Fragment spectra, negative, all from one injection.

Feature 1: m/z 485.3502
111.0801 100
255.2330 94 C16H31O2-
229.1092 39 C11H17O5-
141.9183 31
218.1301 28
Composition C27H49O7-; not identified further. Class: Glycerolipids. This scan alone may not settle the call. (p = 0.97). Retention time: 8.8 min. Collision energy 24.

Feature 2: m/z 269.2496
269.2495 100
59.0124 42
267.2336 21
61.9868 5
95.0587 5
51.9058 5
Composition C17H33O2-; not identified further. The spectrum may be mixed. Retention time: 8.9 min. Collision energy 24.

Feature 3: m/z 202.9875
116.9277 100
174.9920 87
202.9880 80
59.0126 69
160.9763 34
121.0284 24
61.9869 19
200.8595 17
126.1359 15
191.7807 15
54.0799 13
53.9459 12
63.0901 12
Mass differences fit CO to 174.9920, C2H2O to 160.9763. Retention time: 9.1 min. Collision energy 24.

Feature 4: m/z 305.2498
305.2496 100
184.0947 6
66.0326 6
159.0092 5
Tentative composition C20H33O2-. This scan alone may not settle the call. Retention time: 8.8 min. Collision energy 24.

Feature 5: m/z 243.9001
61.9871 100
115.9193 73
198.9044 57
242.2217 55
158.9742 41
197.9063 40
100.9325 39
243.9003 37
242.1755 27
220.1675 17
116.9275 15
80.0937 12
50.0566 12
Likely inorganic or metal-containing ion. (p = 0.80). Retention time: 9.1 min. Collision energy 24.

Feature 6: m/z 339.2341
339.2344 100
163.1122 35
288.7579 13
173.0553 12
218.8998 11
Tentative composition C23H31O2-. This scan alone may not settle the call. The spectrum may be mixed. Retention time: 8.7 min. Collision energy 24.

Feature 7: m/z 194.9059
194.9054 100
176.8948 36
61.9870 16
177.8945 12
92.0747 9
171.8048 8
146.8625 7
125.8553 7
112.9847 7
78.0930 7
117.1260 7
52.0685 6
Likely inorganic or metal-containing ion. (p = 0.80). Retention time: 8.7 min. Collision energy 24.

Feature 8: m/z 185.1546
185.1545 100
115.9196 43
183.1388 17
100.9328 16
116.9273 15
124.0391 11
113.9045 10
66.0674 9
Tentative composition C11H21O2-. This scan alone may not settle the call. The spectrum may be mixed. Retention time: 8.8 min. Collision energy 24.

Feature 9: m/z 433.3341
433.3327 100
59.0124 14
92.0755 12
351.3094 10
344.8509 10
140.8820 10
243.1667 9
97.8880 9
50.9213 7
Tentative composition C27H45O4-. This scan alone may not settle the call. Retention time: 8.8 min. Collision energy 24.

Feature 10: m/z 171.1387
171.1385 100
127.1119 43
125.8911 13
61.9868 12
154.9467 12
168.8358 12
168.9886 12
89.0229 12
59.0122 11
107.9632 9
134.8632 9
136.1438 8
Formula candidates: C10H19O2- (17% of fragment height). The spectrum may be mixed. Retention time: 8.9 min. Collision energy 24.

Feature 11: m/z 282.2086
282.2083 100 C16H28NO3- (precursor)
264.1974 44 C16H26NO2-
92.0352 38 C2H6NO3-
213.8076 31
Tentative composition C16H28NO3-. This scan alone may not settle the call. (p = 0.69). Retention time: 9.0 min. Collision energy 24.

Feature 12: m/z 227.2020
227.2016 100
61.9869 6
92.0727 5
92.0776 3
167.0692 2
Composition C14H27O2-; not identified further. This scan alone may not settle the call. Retention time: 9.0 min. Collision energy 24.

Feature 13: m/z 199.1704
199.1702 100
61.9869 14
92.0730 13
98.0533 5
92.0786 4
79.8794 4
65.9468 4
Composition C12H23O2-; not identified further. Retention time: 8.7 min. Collision energy 24.

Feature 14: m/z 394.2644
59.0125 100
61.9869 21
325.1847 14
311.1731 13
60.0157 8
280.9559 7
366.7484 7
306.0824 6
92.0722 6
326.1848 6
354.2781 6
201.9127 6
Not annotated. Retention time: 8.9 min. Collision energy 24.

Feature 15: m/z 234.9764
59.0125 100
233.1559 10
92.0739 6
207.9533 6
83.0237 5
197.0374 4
Formula candidates: C6H4ClN2O6- (47% of fragment height); C4H9ClO7P- (47% of fragment height). Retention time: 9.0 min. Collision energy 24.

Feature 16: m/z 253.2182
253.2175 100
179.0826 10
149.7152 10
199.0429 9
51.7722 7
Tentative composition C16H29O2-. This scan alone may not settle the call. Retention time: 8.9 min. Collision energy 24.

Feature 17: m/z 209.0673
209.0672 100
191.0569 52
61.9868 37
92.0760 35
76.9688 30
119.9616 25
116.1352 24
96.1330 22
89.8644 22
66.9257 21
Likely inorganic or metal-containing ion. This scan alone may not settle the call. (p = 0.78). Retention time: 9.1 min. Collision energy 24.

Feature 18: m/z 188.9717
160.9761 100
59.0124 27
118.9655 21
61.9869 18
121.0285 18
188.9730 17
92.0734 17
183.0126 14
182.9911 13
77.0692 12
Mass differences fit CO to 160.9761. Retention time: 8.7 min. Collision energy 24.

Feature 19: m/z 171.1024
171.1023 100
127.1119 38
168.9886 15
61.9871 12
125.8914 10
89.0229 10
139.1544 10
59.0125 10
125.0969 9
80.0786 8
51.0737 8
Tentative composition C9H15O3-. This scan alone may not settle the call. The spectrum may be mixed. Retention time: 8.8 min. Collision energy 24.

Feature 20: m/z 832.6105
281.2495 100 C18H33O2-
646.5457 32 C40H72NO5-
578.7148 29
513.9253 28
75.8723 27
496.4266 27
380.3281 26 C20H47NO3P-
143.9721 25
Tentatively the lipid PC 36:1 (C44H86NO8P, [M+HCOO]-). (p = 0.69). Retention time: 8.7 min. Collision energy 24.

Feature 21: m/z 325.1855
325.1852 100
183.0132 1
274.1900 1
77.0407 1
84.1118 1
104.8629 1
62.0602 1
Tentative composition C18H29O3S-. This scan alone may not settle the call. Retention time: 8.9 min. Collision energy 24.

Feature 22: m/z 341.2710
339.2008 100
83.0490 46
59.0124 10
Tentative composition C20H37O4-. The spectrum may be mixed. Retention time: 8.7 min. Collision energy 24.

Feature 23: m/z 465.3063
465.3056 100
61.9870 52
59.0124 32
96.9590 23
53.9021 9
Tentative composition C27H45O4S-. Retention time: 9.0 min. Collision energy 24.

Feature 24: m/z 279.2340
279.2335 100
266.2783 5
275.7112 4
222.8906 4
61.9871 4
Composition C18H31O2-; not identified further. This scan alone may not settle the call. Retention time: 8.7 min. Collision energy 24.

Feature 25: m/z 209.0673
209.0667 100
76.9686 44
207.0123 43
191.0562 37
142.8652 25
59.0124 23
Likely inorganic or metal-containing ion. This scan alone may not settle the call. (p = 0.78). Retention time: 8.7 min. Collision energy 24.

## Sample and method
Species: Homo sapiens
Mass spectrometer: Thermo Q Exactive Orbitrap
Run details: strain: mobilized peripheral blood CD34+ cells; material: cultured cells; chromatography: Reversed phase; ACQUITY UPLC HSS T3 (150 x 2.1mm,1.8um); group: mPB-CD34+
Study: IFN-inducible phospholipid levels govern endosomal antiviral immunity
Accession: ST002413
